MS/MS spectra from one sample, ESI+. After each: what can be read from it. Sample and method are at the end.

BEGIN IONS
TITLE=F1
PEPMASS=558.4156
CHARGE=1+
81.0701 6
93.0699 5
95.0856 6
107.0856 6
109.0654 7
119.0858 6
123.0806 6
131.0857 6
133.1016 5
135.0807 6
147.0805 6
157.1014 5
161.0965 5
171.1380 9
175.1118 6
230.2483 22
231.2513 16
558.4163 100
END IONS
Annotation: Ion formula probably C34H56NO5+. Observed at 8.8 min.
Peak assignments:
- m/z 558.4163 C34H56NO5+ precursor
- m/z 230.2483 C14H32NO+
- m/z 175.1118 C12H15O+
- m/z 171.1380 C10H19O2+
- m/z 161.0965 C11H13O+
- m/z 157.1014 C12H13+
- m/z 147.0805 C10H11O+
- m/z 135.0807 C9H11O+
- m/z 133.1016 C10H13+
- m/z 131.0857 C10H11+
- m/z 123.0806 C8H11O+
- m/z 119.0858 C9H11+
- m/z 109.0654 C7H9O+
- m/z 107.0856 C8H11+
- m/z 95.0856 C7H11+
- m/z 93.0699 C7H9+
- m/z 81.0701 C6H9+

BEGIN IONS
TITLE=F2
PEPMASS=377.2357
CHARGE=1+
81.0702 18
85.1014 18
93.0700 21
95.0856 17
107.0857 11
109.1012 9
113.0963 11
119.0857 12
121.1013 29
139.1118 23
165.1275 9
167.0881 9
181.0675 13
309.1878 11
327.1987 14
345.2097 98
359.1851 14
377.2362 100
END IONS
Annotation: Neutral losses: CH4O to 345.2097. Low-mass fragments fit 165.1275 C11H17O+, 139.1118 C9H15O+, 121.1013 C9H13+, 119.0857 C9H11+, 113.0963 C7H13O+, 109.1012 C8H13+, 107.0857 C8H11+, 95.0856 C7H11+, 93.0700 C7H9+, 85.1014 C6H13+, 81.0702 C6H9+. Formula candidates: C19H37O5S+, score 0.38; C22H34ClN2O+, score 0.24. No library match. Observed at 8.3 min.

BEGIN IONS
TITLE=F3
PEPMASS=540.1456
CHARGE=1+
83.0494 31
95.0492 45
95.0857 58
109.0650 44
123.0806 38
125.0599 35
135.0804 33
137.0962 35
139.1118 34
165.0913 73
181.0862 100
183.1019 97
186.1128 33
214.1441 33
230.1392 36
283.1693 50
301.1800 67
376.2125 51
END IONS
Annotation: Low-mass fragments fit 165.0913 C10H13O2+, 139.1118 C9H15O+, 137.0962 C9H13O+, 135.0804 C9H11O+, 125.0599 C7H9O2+, 123.0806 C8H11O+, 109.0650 C7H9O+, 95.0857 C7H11+, 95.0492 C6H7O+, 83.0494 C5H7O+. No formula scored well. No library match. Observed at 7.9 min.

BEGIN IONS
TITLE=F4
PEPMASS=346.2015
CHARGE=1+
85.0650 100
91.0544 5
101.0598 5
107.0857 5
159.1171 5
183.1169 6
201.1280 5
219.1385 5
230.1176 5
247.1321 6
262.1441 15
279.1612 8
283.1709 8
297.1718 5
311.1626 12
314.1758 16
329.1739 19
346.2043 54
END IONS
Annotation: Neutral losses: CH4O to 314.1758. Formula candidates: C20H28NO4+, score 0.83. If right, neutral C20H24O4, [M+NH4]+. Assuming C20H28NO4+: main product ions: 314.1758 C19H24NO3+, 262.1441 C15H20NO3+, 247.1321 C15H19O3+, 230.1176 C14H16NO2+, 219.1385 C14H19O2+, 201.1280 C14H17O+, 183.1169 C14H15+, 159.1171 C12H15+, 107.0857 C8H11+, 101.0598 C5H9O2+, 91.0544 C7H7+, 85.0650 C5H9O+. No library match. Observed at 8.6 min.

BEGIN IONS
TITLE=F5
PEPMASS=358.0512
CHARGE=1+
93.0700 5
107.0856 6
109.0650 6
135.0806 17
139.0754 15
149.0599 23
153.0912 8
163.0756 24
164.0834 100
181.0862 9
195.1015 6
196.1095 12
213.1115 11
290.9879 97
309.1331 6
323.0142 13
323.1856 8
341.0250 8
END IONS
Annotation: Neutral losses: H2O + NH3 to 323.0142. Low-mass fragments fit 153.0912 C9H13O2+, 139.0754 C8H11O2+, 135.0806 C9H11O+, 109.0650 C7H9O+, 107.0856 C8H11+, 93.0700 C7H9+. Formula candidates: C14H17NO6PS+, score 0.27. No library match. Observed at 8.2 min.

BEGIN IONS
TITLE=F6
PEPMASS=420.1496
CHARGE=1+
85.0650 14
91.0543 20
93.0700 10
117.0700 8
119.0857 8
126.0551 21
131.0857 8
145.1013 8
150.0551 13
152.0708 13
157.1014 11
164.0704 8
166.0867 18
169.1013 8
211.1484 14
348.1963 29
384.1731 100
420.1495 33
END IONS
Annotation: Neutral losses: HCl to 384.1731. Low-mass fragments fit 169.1013 C13H13+, 166.0867 C9H12NO2+, 157.1014 C12H13+, 152.0708 C8H10NO2+, 145.1013 C11H13+, 131.0857 C10H11+, 126.0551 C6H8NO2+, 119.0857 C9H11+, 117.0700 C9H9+, 93.0700 C7H9+, 91.0543 C7H7+, 85.0650 C5H9O+. Commonly read as 91.0543 (benzyl or tropylium), though other structures fit. No formula scored well. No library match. Observed at 8.6 min.

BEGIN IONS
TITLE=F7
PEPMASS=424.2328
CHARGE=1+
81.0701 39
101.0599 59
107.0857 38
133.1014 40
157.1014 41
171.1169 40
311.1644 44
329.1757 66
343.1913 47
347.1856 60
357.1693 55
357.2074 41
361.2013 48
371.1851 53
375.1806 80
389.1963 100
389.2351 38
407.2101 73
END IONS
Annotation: Ion C22H34NO7+, likely [M+NH4]+ of C22H30O7; structure open. This scan alone may not settle the call. Observed at 8.5 min.
Peak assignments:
- m/z 389.1963 C22H29O6+ loss of H2O + NH3
- m/z 375.1806 C21H27O6+ loss of CH7NO
- m/z 371.1851 C22H27O5+ loss of 2 H2O + NH3
- m/z 361.2013 C21H29O5+ loss of CH5NO2
- m/z 357.1693 C21H25O5+ loss of CH9NO2
- m/z 347.1856 C20H27O5+ loss of C2H7NO2
- m/z 343.1913 C21H27O4+ loss of CH7NO3
- m/z 329.1757 C20H25O4+ loss of C2H9NO3
- m/z 311.1644 C20H23O3+ loss of C2H11NO4
- m/z 171.1169 C13H15+
- m/z 157.1014 C12H13+
- m/z 133.1014 C10H13+
- m/z 107.0857 C8H11+
- m/z 101.0599 C5H9O2+
- m/z 81.0701 C6H9+

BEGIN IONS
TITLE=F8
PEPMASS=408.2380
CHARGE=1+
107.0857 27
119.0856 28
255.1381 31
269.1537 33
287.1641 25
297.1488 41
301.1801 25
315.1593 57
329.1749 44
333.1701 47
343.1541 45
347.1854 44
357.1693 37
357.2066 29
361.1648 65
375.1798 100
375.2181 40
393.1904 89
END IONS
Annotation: Ion formula probably C22H34NO6+. Observed at 8.2 min.
Peak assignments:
- m/z 347.1854 C20H27O5+ loss of C2H7NO
- m/z 333.1701 C19H25O5+ loss of C3H9NO
- m/z 329.1749 C20H25O4+ loss of C2H9NO2
- m/z 315.1593 C19H23O4+ loss of C3H11NO2
- m/z 301.1801 C19H25O3+ loss of C3H9NO3
- m/z 297.1488 C19H21O3+ loss of C3H13NO3
- m/z 287.1641 C18H23O3+ loss of C4H11NO3
- m/z 119.0856 C9H11+
- m/z 107.0857 C8H11+

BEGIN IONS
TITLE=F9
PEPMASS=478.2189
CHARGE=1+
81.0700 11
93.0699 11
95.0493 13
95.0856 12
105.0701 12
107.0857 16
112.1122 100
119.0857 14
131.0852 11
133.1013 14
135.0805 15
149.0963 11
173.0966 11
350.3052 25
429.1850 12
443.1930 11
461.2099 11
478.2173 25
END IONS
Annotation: Low-mass fragments fit 149.0963 C10H13O+, 135.0805 C9H11O+, 133.1013 C10H13+, 131.0852 C10H11+, 119.0857 C9H11+, 112.1122 C7H14N+, 107.0857 C8H11+, 105.0701 C8H9+, 95.0856 C7H11+, 95.0493 C6H7O+, 93.0699 C7H9+, 81.0700 C6H9+. Formula candidates: C23H32N3O8+, score 0.20. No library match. Observed at 8.8 min.

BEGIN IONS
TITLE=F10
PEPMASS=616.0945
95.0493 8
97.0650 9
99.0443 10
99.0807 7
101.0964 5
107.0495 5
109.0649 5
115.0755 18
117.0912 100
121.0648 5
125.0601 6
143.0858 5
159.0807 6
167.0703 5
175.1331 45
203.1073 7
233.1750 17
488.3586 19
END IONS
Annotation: Low-mass fragments fit 143.0858 C11H11+, 125.0601 C7H9O2+, 121.0648 C8H9O+, 117.0912 C6H13O2+, 115.0755 C6H11O2+, 109.0649 C7H9O+, 107.0495 C7H7O+, 101.0964 C6H13O+, 99.0807 C6H11O+, 99.0443 C5H7O2+, 97.0650 C6H9O+, 95.0493 C6H7O+. No formula scored well. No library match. Observed at 9.0 min.

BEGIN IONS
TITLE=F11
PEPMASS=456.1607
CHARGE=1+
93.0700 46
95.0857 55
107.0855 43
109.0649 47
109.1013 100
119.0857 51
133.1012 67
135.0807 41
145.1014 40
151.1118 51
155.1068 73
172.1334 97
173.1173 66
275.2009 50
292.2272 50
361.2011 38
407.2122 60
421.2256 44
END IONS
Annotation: Low-mass fragments fit 173.1173 C9H17O3+, 172.1334 C9H18NO2+, 155.1068 C9H15O2+, 151.1118 C10H15O+, 145.1014 C11H13+, 135.0807 C9H11O+, 133.1012 C10H13+, 119.0857 C9H11+, 109.1013 C8H13+, 109.0649 C7H9O+, 107.0855 C8H11+, 95.0857 C7H11+, 93.0700 C7H9+. No formula scored well. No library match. Observed at 8.8 min.

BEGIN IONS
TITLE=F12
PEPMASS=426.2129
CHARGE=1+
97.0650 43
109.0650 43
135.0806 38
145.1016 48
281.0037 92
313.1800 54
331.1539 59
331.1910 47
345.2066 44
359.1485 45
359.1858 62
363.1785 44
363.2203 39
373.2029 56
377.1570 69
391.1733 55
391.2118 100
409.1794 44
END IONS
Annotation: Ion C21H32NO8+, likely [M+NH4]+ of C21H28O8; structure open. This scan alone may not settle the call. Observed at 8.4 min.
Peak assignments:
- m/z 359.1485 C20H23O6+ loss of CH9NO2
- m/z 331.1910 C20H27O4+ loss of CH5NO4
- m/z 331.1539 C19H23O5+ loss of C2H9NO3
- m/z 313.1800 C20H25O3+ loss of CH7NO5
- m/z 145.1016 C11H13+
- m/z 135.0806 C9H11O+
- m/z 109.0650 C7H9O+
- m/z 97.0650 C6H9O+

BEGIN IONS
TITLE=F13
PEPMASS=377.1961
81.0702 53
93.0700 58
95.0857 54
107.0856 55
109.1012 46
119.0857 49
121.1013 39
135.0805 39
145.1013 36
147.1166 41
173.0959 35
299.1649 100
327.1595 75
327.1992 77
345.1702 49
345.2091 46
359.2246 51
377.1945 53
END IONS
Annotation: Ion C21H29O6+, likely [M+H]+ of C21H28O6; structure open. Observed at 8.9 min.
Peak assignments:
- m/z 377.1945 C21H29O6+ precursor
- m/z 345.1702 C20H25O5+ loss of CH4O
- m/z 327.1595 C20H23O4+ loss of CH6O2
- m/z 299.1649 C19H23O3+ loss of C2H6O3
- m/z 173.0959 C12H13O+
- m/z 147.1166 C11H15+
- m/z 145.1013 C11H13+
- m/z 135.0805 C9H11O+
- m/z 121.1013 C9H13+
- m/z 119.0857 C9H11+
- m/z 109.1012 C8H13+
- m/z 107.0856 C8H11+
- m/z 95.0857 C7H11+
- m/z 93.0700 C7H9+
- m/z 81.0702 C6H9+
Possible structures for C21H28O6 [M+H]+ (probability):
- 6-Epiangustifolin, C=C1C(=O)C23CC1CC(O)C2C1(CCCC2(C)COC(OC)C21)COC3=O 0.19
- C=C1C(=O)C23CC1CC(O)C2C12COC(OC)C1C(C)(C)CCC2OC3=O 0.04
- something else 0.77

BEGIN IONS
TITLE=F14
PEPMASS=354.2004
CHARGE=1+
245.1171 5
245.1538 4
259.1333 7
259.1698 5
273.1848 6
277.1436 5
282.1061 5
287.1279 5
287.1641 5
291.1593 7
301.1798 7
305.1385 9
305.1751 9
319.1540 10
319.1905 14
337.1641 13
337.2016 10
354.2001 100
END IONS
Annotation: Ion formula probably C15H29N3NaO5+. This spectrum alone may not be enough to confirm it. Observed at 8.5 min.

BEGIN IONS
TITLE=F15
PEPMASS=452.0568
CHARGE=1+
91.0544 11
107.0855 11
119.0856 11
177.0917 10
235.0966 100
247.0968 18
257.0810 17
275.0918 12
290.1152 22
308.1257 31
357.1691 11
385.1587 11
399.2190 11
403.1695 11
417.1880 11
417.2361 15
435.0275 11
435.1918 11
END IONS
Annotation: Low-mass fragments fit 119.0856 C9H11+, 107.0855 C8H11+, 91.0544 C7H7+. No formula scored well. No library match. Observed at 8.7 min.

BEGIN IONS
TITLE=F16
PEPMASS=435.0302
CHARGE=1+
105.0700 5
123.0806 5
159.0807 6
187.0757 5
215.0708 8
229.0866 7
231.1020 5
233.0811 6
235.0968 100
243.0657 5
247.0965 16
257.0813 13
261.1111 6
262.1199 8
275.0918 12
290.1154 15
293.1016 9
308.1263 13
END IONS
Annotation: Likely metal adduct ion. Observed at 8.7 min.

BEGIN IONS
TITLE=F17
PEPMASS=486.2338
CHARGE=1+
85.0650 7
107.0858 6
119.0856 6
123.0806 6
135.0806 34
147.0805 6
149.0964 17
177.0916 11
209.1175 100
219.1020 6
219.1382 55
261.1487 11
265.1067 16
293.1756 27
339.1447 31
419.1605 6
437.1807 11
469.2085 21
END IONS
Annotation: Ion formula probably C23H36NO10+. Observed at 8.0 min.
Peak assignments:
- m/z 469.2085 C23H33O10+ loss of NH3
- m/z 437.1807 C22H29O9+ loss of CH7NO
- m/z 339.1447 C17H23O7+ loss of C6H13NO3
- m/z 293.1756 C17H25O4+ loss of C6H11NO6
- m/z 265.1067 C14H17O5+
- m/z 261.1487 C16H21O3+
- m/z 219.1382 C14H19O2+
- m/z 219.1020 C13H15O3+
- m/z 209.1175 C12H17O3+
- m/z 177.0916 C11H13O2+
- m/z 149.0964 C10H13O+
- m/z 147.0805 C10H11O+
- m/z 135.0806 C9H11O+
- m/z 123.0806 C8H11O+
- m/z 119.0856 C9H11+
- m/z 107.0858 C8H11+
- m/z 85.0650 C5H9O+

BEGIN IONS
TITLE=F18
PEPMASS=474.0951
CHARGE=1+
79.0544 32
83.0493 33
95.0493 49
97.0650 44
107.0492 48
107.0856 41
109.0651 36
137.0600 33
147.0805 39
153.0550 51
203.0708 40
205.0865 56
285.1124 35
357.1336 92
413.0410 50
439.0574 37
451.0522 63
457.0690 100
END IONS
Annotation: Ion formula probably C23H21ClNO8+. Observed at 8.2 min.
Peak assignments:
- m/z 457.0690 C23H18ClO8+ loss of NH3
- m/z 439.0574 C23H16ClO7+ loss of H2O + NH3
- m/z 357.1336 C20H21O6+ loss of C3ClNO2
- m/z 285.1124 C17H17O4+ loss of C6H4ClNO4
- m/z 205.0865 C12H13O3+
- m/z 203.0708 C12H11O3+
- m/z 153.0550 C8H9O3+
- m/z 147.0805 C10H11O+
- m/z 137.0600 C8H9O2+
- m/z 109.0651 C7H9O+
- m/z 107.0856 C8H11+
- m/z 107.0492 C7H7O+
- m/z 97.0650 C6H9O+
- m/z 95.0493 C6H7O+
- m/z 83.0493 C5H7O+
- m/z 79.0544 C6H7+

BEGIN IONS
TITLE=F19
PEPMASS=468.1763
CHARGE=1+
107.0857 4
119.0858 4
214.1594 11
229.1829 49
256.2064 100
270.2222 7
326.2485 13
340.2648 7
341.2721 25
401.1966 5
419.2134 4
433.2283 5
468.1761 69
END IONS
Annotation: Formula candidates: C24H26N3O7+, score 0.20. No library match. Observed at 8.6 min.

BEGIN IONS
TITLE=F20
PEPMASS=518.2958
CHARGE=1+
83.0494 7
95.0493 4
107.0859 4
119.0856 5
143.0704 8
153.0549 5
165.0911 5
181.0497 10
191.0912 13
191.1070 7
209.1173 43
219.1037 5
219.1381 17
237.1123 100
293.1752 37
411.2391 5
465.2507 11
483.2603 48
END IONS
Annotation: Ion C25H44NO10+, likely [M+NH4]+ of C25H40O10; structure open. Observed at 8.3 min.
Peak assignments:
- m/z 483.2603 C25H39O9+ loss of H2O + NH3
- m/z 411.2391 C22H35O7+ loss of C3H9NO3
- m/z 293.1752 C17H25O4+
- m/z 237.1123 C13H17O4+
- m/z 219.1381 C14H19O2+
- m/z 209.1173 C12H17O3+
- m/z 191.1070 C12H15O2+
- m/z 191.0912 C8H15O5+
- m/z 181.0497 C9H9O4+
- m/z 165.0911 C10H13O2+
- m/z 153.0549 C8H9O3+
- m/z 143.0704 C7H11O3+
- m/z 119.0856 C9H11+
- m/z 107.0859 C8H11+
- m/z 95.0493 C6H7O+
- m/z 83.0494 C5H7O+

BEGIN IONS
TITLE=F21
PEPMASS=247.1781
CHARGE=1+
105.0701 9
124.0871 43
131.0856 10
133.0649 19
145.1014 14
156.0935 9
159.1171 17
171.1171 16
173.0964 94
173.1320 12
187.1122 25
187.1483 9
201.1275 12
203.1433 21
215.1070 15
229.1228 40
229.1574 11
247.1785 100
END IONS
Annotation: Composition C13H24N2NaO+; not identified further. This ion alone may not settle the call. Observed at 8.4 min.

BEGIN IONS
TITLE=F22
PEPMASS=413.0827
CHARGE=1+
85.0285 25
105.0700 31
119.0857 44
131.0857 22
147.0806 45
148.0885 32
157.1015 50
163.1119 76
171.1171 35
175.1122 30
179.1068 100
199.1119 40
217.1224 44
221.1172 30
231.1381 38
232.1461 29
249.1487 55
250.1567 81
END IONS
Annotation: Low-mass fragments fit 171.1171 C13H15+, 163.1119 C11H15O+, 157.1015 C12H13+, 131.0857 C10H11+, 119.0857 C9H11+, 105.0700 C8H9+, 85.0285 C4H5O2+. No formula scored well. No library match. Observed at 8.6 min.

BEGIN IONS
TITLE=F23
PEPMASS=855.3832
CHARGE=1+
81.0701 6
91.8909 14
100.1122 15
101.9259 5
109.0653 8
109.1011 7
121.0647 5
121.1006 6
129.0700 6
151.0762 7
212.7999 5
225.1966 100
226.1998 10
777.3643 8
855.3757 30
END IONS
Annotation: Low-mass fragments fit 129.0700 C10H9+, 109.1011 C8H13+, 109.0653 C7H9O+, 100.1122 C6H14N+, 81.0701 C6H9+. No formula scored well. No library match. Observed at 8.4 min.

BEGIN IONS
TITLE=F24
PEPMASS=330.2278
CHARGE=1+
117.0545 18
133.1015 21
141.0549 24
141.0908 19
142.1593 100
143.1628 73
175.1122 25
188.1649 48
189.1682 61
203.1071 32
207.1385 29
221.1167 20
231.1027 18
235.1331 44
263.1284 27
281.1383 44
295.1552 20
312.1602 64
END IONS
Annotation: Ion formula probably C17H32NO5+. Observed at 8.6 min.
Peak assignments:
- m/z 235.1331 C14H19O3+ loss of C3H13NO2
- m/z 188.1649 C10H22NO2+ loss of C7H10O3
- m/z 175.1122 C12H15O+ loss of C5H17NO4
- m/z 141.0908 C8H13O2+ loss of C9H19NO3
- m/z 141.0549 C7H9O3+ loss of C10H23NO2
- m/z 133.1015 C10H13+ loss of C7H19NO5
- m/z 117.0545 C5H9O3+

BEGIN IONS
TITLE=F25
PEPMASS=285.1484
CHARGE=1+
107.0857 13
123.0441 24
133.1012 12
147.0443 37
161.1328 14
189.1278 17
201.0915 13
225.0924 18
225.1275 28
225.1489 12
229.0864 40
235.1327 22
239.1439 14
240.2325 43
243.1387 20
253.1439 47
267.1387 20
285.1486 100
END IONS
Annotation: Composition C18H21O3+; not identified further. Observed at 8.4 min.
Peak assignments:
- m/z 285.1486 C18H21O3+ precursor
- m/z 267.1387 C18H19O2+ loss of H2O
- m/z 243.1387 C16H19O2+ loss of C2H2O
- m/z 239.1439 C17H19O+ loss of CH2O2
- m/z 235.1327 C14H19O3+ loss of C4H2
- m/z 229.0864 C14H13O3+ loss of C4H8
- m/z 225.1275 C16H17O+ loss of C2H4O2
- m/z 201.0915 C13H13O2+ loss of C5H8O
- m/z 189.1278 C13H17O+ loss of C5H4O2
- m/z 161.1328 C12H17+ loss of C6H4O3
- m/z 147.0443 C9H7O2+ loss of C9H14O
- m/z 133.1012 C10H13+ loss of C8H8O3
- m/z 123.0441 C7H7O2+ loss of C11H14O
- m/z 107.0857 C8H11+ loss of C10H10O3

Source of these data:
Source given for the study: Ocean Environmental Samples
Acquired on: Q Exactive
Sample metadata: method: Q Exactive LC-MS
Study: 220420 PlumesBlooms EnvMetabOrbi
Keywords: Ocean
Repository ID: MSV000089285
